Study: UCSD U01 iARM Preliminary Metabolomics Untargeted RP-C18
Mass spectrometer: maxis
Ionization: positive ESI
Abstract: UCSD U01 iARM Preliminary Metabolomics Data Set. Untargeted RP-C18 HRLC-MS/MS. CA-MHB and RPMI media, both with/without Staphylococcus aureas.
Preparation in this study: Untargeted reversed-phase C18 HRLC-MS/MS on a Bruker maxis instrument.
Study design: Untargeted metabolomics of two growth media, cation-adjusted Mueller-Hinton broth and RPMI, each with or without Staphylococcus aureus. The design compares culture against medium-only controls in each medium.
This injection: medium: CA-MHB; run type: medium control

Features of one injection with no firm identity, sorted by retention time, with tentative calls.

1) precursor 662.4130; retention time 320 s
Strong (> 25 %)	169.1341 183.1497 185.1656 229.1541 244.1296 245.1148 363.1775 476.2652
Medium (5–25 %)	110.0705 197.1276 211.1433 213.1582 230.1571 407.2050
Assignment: No annotation.

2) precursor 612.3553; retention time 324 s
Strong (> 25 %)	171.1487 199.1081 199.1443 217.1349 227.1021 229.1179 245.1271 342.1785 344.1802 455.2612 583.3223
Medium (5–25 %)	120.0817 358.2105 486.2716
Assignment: Fragments with one fitting formula: 120.0817 C8H10N+. Possible markers: 120.0817 (phenylalanine immonium).

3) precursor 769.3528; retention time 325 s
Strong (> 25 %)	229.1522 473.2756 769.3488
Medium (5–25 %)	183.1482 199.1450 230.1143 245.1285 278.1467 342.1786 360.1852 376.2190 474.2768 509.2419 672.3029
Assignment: C39H50N6NaO9+; most likely C39H50N6O9 as [M+Na]+. No structure assigned. Another ion of the same compound would help confirm this.

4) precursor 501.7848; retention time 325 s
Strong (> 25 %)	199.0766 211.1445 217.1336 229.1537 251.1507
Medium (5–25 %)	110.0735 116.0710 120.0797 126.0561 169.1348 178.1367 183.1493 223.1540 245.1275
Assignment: Fragments with one fitting formula: 116.0710 C5H10NO2+.

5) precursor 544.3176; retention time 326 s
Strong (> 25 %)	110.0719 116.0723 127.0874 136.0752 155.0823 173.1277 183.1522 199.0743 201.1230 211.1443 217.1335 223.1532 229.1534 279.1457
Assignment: Fragments with one fitting formula: 116.0723 C5H10NO2+.

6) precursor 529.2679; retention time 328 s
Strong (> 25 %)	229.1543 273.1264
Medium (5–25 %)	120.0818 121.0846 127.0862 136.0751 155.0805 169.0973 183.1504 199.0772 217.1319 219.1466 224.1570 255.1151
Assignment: Tentative composition C27H37N4O7+. Another ion of the same compound would help confirm this.

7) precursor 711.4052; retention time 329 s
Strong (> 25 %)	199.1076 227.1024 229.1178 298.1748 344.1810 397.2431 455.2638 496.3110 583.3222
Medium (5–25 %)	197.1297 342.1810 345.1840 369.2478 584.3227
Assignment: Unassigned.

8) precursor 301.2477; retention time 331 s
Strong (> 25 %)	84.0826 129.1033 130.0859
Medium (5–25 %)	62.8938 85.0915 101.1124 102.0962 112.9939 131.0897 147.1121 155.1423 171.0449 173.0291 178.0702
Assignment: Peaks explained: 130.0859 C6H12NO2+, 84.0826 C5H10N+. Likely Lys-C10:0, CCCCCCCCCC(=O)NC(CCCCN)C(=O)O or a close isomer (C16H32N2O3, [M+H]+).
Chance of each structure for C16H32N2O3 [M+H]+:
- Lys-C10:0, CCCCCCCCCC(=O)NC(CCCCN)C(=O)O: 0.43
- something else: 0.57

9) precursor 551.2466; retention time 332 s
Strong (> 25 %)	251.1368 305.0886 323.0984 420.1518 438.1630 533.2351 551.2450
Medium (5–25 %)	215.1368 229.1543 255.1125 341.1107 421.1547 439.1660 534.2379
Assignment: C27H36N4NaO7+; most likely C27H36N4O7 as [M+Na]+. No structure assigned. This scan alone may not settle the call.

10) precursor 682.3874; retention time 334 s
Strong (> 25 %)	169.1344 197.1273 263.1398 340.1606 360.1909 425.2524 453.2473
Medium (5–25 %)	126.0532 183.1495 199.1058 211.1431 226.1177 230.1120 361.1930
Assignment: No confident match or formula.

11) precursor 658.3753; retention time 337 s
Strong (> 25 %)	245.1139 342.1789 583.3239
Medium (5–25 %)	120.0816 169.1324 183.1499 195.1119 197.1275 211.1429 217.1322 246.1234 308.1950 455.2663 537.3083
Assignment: Fragments with one fitting formula: 120.0816 C8H10N+. Possible markers: 120.0816 (phenylalanine immonium).

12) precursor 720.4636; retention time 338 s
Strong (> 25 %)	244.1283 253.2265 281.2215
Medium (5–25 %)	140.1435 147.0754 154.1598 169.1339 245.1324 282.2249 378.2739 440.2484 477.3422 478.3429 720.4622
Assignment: Fragments with one fitting formula: 154.1598 C10H20N+, 147.0754 C5H11N2O3+, 140.1435 C9H18N+.

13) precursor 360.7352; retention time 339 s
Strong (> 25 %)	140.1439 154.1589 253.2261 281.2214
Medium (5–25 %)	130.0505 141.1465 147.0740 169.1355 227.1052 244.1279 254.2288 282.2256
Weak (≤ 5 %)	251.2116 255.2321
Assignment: Fragments with one fitting formula: 154.1589 C10H20N+, 140.1439 C9H18N+.

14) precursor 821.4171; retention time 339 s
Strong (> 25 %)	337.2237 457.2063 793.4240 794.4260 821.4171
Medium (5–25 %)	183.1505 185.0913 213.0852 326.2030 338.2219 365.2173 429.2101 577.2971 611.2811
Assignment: C41H57N8O10+; most likely C41H56N8O10 as [M+H]+. No structure assigned. This scan alone may not settle the call.

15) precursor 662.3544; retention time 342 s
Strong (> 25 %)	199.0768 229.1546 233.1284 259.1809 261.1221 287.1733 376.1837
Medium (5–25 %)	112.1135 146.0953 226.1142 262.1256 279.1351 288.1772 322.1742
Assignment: Fragments with one fitting formula: 112.1135 C7H14N+.

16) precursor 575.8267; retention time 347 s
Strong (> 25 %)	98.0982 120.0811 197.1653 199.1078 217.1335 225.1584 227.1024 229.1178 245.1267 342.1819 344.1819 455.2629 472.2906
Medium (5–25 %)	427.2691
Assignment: Fragments with one fitting formula: 98.0982 C6H12N+.

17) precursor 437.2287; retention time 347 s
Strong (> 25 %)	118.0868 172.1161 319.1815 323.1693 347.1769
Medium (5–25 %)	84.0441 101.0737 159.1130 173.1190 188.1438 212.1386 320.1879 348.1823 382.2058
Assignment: Fragments with one fitting formula: 118.0868 C5H12NO2+.

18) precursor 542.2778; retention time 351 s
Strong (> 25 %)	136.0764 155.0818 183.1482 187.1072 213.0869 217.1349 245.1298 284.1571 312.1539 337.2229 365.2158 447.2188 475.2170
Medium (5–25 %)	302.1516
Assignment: Unassigned.

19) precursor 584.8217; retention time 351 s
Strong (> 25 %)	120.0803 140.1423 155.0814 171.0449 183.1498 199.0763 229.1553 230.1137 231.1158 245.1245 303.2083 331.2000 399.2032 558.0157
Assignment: Fragments with one fitting formula: 140.1423 C9H18N+.

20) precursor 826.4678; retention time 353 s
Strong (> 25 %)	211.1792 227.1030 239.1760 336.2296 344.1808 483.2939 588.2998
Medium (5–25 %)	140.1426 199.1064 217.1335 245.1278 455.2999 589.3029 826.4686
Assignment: Main product ions: 239.1760 C13H23N2O2+, 217.1335 C13H17N2O+, 140.1426 C9H18N+. C42H64N7O10+; most likely C42H63N7O10 as [M+H]+. No structure assigned. Likely class: Carboxylic acids and derivatives.

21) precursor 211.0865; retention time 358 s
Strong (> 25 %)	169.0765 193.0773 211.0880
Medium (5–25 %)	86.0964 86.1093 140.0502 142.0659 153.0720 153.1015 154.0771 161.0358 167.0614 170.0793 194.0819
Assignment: Fragment formulas: 193.0773 C13H9N2+, 169.0765 C11H9N2+. [M+H]+ of C13H10N2O, probably 1-acetyl beta carboline, CC(=O)c1nccc2c1[nH]c1ccccc12.
Chance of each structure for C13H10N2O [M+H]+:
- 1-acetyl beta carboline, CC(=O)c1nccc2c1[nH]c1ccccc12: 0.86
- something else: 0.14

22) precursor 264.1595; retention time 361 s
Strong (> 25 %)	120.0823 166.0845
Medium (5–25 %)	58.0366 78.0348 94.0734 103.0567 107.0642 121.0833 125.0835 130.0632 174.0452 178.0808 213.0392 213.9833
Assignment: Fragment formulas: 120.0823 C8H10N+, 78.0348 C5H4N+. Tentatively Phe-C6:0, CCCCCC(=O)NC(Cc1ccccc1)C(=O)O or a related isomer (C15H21NO3, [M+H]+).
Chance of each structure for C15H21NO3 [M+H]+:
- Phe-C6:0, CCCCCC(=O)NC(Cc1ccccc1)C(=O)O: 0.21
- 2-(4-methylpentanoylamino)-3-phenylpropanoic acid, CC(C)CCC(=O)NC(Cc1ccccc1)C(=O)O: 0.13
- something else: 0.66

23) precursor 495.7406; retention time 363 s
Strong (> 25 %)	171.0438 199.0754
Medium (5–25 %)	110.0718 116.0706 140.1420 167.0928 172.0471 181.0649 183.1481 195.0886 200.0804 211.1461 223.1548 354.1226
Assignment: Fragments with one fitting formula: 140.1420 C9H18N+, 116.0706 C5H10NO2+.

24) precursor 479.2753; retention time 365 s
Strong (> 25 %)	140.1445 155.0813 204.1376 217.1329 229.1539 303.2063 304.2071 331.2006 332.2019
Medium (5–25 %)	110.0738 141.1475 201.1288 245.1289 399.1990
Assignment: Fragments with one fitting formula: 140.1445 C9H18N+.

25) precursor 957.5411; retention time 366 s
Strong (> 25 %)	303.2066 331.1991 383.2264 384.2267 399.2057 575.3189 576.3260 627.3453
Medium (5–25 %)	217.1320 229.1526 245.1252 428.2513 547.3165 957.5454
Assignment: C51H73N8O10+; most likely C51H72N8O10 as [M+H]+. No structure assigned.

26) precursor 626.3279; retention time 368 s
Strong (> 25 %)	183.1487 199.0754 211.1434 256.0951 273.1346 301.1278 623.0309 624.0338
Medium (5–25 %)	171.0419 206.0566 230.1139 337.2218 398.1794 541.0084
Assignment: Peaks explained: 206.0566 C9H8N3O3+, 183.1487 C10H19N2O+. C31H44N7O7+; most likely C31H43N7O7 as [M+H]+. No structure assigned.

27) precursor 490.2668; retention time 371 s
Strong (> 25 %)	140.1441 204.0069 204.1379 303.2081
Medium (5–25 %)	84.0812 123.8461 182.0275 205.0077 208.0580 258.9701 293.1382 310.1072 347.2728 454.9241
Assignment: Fragments with one fitting formula: 140.1441 C9H18N+, 84.0812 C5H10N+.

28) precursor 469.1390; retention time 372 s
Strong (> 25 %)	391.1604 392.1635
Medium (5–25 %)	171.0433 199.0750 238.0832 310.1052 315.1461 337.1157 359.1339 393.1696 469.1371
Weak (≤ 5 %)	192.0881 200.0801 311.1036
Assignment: Tentative composition C22H26N2NaO6S+. Another ion of the same compound would help confirm this.

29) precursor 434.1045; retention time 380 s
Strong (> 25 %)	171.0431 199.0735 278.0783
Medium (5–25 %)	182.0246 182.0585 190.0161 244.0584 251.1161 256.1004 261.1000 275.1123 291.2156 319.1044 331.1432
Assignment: Formula candidates: C22H21NNaO5S+ (score 0.23, explains 92%).
